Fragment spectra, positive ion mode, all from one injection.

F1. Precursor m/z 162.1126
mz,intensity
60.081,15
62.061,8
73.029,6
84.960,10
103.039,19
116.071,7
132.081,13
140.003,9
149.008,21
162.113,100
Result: Composition C7H16NO3+; not identified further. It comes off at 0.5 min.

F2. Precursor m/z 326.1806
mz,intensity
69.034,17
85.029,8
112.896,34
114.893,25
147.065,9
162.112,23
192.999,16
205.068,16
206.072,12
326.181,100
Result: Low-mass fragments fit 85.029 C4H5O2+, 69.034 C4H5O+. It comes off at 0.2 min.

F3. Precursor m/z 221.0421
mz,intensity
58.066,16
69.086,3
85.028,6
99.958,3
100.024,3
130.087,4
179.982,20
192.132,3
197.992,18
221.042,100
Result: Low-mass fragments fit 85.028 C4H5O2+, 58.066 C3H8N+. It comes off at 0.3 min.

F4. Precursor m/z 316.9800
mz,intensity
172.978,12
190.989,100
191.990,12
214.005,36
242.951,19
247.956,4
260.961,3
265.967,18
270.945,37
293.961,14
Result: Reads as inorganic or metal-containing ion. A better scan would help confirm this. It comes off at 0.4 min.

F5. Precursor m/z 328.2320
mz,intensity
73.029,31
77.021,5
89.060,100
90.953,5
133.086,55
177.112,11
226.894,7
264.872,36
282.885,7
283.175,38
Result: Tentatively CCOCCOCCOCCOCCOCCOCCO (C14H30O7, [M+NH4]+). It comes off at 0.2 min.
Possible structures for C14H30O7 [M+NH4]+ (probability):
CCOCCOCCOCCOCCOCCOCCO, p=0.59
something else, p=0.41
Peaks:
283.175 = C12H27O7+ loss of C2H7N
177.112 = C8H17O4+
133.086 = C6H13O3+
89.060 = C4H9O2+
73.029 = C3H5O2+

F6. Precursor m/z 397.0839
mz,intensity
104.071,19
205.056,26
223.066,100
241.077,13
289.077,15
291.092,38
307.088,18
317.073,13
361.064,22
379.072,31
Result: Mass differences fit 2 H2O to 361.064. Low-mass fragments fit 104.071 C4H10NO2+. Candidate ion formulas, none certain: C18H16F3N2O3S+ (score 0.49, explains 96%). It comes off at 0.4 min.

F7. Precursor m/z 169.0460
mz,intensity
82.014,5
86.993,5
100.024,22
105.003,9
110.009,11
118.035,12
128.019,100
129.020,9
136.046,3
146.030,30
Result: Probably not a sample metabolite as such: magnesium adduct ion, MgC5H9N2O3+. It comes off at 0.4 min.

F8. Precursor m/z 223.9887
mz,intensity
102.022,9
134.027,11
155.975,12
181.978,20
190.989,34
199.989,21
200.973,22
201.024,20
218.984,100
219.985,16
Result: Reads as inorganic or metal-containing ion. A better scan would help confirm this. It comes off at 0.4 min.

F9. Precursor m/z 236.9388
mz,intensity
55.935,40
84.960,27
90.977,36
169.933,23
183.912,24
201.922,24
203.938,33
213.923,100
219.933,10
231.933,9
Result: Reads as inorganic or metal-containing ion. It comes off at 0.2 min.

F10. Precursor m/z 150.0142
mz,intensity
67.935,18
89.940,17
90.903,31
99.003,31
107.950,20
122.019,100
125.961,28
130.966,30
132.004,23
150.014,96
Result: Reads as inorganic or metal-containing ion. A better scan would help confirm this. It comes off at 0.2 min.

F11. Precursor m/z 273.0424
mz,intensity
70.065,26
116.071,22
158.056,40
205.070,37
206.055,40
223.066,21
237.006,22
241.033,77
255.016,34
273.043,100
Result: Low-mass fragments fit 70.065 C4H8N+. It comes off at 0.3 min.

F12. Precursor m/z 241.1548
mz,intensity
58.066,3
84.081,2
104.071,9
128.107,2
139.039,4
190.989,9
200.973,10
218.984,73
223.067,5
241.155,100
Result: Ion formula probably C12H21N2O3+. Another ion of the same compound would help confirm this. It comes off at 0.4 min.

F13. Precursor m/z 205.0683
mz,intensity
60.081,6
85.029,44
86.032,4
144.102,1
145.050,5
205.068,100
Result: Tentatively Mannitol, OCC(O)C(O)C(O)C(O)CO or a related isomer (C6H14O6, [M+Na]+). It comes off at 0.2 min.
Possible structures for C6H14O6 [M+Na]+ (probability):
Mannitol, OCC(O)C(O)C(O)C(O)CO, p=0.62
something else, p=0.38
Peaks:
205.068 = C6H14NaO6+ (precursor)
145.050 = C6H9O4+ loss of H5NaO2
85.029 = C4H5O2+

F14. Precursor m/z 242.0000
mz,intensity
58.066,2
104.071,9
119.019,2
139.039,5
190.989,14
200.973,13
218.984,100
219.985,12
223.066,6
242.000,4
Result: Reads as inorganic or metal-containing ion. It comes off at 0.4 min.

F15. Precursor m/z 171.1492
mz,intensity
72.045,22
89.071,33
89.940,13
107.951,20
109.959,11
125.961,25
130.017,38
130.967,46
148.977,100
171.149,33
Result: Ion formula probably C9H19N2O+. Some main peaks are unassigned, so the spectrum may be mixed. It comes off at 0.5 min.

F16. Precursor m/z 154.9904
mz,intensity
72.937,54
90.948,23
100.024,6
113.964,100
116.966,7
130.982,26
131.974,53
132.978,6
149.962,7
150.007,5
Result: Reads as inorganic or metal-containing ion. It comes off at 0.5 min.

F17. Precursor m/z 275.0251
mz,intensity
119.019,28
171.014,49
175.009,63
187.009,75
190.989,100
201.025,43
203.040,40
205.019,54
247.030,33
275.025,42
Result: Mass differences fit CO to 247.030, C2H2O3 to 201.025. Candidate ion formulas, none certain: C10H12ClN2O3S+ (score 0.36, explains 82%); C9H12N2O4PS+ (score 0.08, explains 86%). It comes off at 0.4 min.

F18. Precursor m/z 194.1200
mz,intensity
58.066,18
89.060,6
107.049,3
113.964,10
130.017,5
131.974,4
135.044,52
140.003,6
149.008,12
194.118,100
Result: Low-mass fragments fit 89.060 C4H9O2+, 58.066 C3H8N+. It comes off at 0.2 min.

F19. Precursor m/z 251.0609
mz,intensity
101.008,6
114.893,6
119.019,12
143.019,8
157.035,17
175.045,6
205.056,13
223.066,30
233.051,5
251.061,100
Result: Mass differences fit H2O to 233.051, CO to 223.066, CH2O2 to 205.056, C5H8O4 to 119.019. It comes off at 0.3 min.

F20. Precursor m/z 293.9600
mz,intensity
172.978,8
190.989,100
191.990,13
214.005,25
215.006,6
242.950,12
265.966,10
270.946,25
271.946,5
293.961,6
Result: Reads as inorganic or metal-containing ion. It comes off at 0.4 min.

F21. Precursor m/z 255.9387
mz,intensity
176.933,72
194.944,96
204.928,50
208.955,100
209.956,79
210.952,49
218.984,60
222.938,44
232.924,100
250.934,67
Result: Reads as inorganic or metal-containing ion. It comes off at 0.4 min.

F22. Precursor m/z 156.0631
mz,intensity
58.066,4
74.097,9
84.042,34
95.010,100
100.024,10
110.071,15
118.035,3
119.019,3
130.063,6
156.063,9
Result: C5H11NNaO3+; most likely C5H11NO3 as [M+Na]+. No structure assigned. It comes off at 0.3 min.
Peaks:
156.063 = C5H11NNaO3+ (precursor)
95.010 = C3H4NaO2+ loss of C2H7NO
84.042 = C2H7NNaO+ loss of C3H4O2

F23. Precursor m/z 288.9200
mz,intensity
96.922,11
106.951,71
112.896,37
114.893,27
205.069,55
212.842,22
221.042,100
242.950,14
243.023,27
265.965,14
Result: Reads as inorganic or metal-containing ion. It comes off at 0.2 min.

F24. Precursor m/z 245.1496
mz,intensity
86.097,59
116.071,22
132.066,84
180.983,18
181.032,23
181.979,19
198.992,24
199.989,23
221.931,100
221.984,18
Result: Ion formula probably C11H21N2O4+. Some main peaks are unassigned, so the spectrum may be mixed. It comes off at 0.5 min.

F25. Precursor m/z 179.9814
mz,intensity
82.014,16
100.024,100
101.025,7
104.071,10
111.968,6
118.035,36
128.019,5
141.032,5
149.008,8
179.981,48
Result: Mass differences fit SO3 to 100.024. It comes off at 0.4 min.

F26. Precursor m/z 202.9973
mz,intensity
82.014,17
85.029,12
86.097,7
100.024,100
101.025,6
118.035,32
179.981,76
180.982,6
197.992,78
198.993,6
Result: Probably not a sample metabolite as such: magnesium adduct ion, MgC4H7N2O4S+. It comes off at 0.4 min.

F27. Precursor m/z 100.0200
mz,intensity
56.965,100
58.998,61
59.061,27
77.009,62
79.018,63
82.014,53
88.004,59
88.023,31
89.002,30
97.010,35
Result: Unassigned. It comes off at 0.4 min.

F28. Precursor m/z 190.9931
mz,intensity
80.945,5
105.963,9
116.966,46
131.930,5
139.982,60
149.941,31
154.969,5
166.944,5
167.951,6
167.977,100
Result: Reads as inorganic or metal-containing ion. It comes off at 0.2 min.

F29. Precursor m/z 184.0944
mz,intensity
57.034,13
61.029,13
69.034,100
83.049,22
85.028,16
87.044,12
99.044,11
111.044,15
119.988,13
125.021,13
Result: C7H15NNaO3+; most likely C7H15NO3 as [M+Na]+. No structure assigned. Another ion of the same compound would help confirm this. It comes off at 0.2 min.
Peaks:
125.021 = C4H6NaO3+ loss of C3H9N
111.044 = C6H7O2+ loss of CH8NNaO
99.044 = C5H7O2+ loss of C2H8NNaO
87.044 = C4H7O2+ loss of C3H8NNaO
85.028 = C4H5O2+ loss of C3H10NNaO
83.049 = C5H7O+
69.034 = C4H5O+
61.029 = C2H5O2+
57.034 = C3H5O+

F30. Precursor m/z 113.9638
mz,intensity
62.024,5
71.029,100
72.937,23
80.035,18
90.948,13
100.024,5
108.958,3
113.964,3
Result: Probably not a sample metabolite as such: iron adduct ion, FeC2H4NO+. A better scan would help confirm this. It comes off at 0.4 min.

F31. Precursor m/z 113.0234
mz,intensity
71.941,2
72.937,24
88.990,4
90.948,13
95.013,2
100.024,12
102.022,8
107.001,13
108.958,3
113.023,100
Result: Composition C5H5O3+; not identified further. A better scan would help confirm this. It comes off at 0.4 min.

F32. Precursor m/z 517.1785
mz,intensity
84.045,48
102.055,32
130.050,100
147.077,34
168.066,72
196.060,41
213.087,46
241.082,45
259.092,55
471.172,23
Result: Ion formula probably C20H29N4O12+. It comes off at 0.4 min.
Peaks:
471.172 = C19H27N4O10+ loss of CH2O2
259.092 = C10H15N2O6+
241.082 = C10H13N2O5+
213.087 = C9H13N2O4+
196.060 = C9H10NO4+
168.066 = C8H10NO3+
147.077 = C5H11N2O3+
130.050 = C5H8NO3+
102.055 = C4H8NO2+
84.045 = C4H6NO+

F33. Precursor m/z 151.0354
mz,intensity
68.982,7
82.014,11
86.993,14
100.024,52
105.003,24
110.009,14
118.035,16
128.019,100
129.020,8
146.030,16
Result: Probably not a sample metabolite as such: magnesium adduct ion, MgC5H7N2O2+. It comes off at 0.4 min.

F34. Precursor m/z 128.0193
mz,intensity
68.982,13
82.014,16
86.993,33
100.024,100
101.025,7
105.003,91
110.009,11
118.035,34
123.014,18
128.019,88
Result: Probably not a sample metabolite as such: magnesium adduct ion, MgC3H6NO3+. It comes off at 0.4 min.

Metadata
Source given for the study: environmental samples
Mass spectrometer: Q Exactive
Preparation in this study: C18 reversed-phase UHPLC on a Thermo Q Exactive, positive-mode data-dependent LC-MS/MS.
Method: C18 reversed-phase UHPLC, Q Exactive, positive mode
Title: EMP 500 Metabolomics
Keywords: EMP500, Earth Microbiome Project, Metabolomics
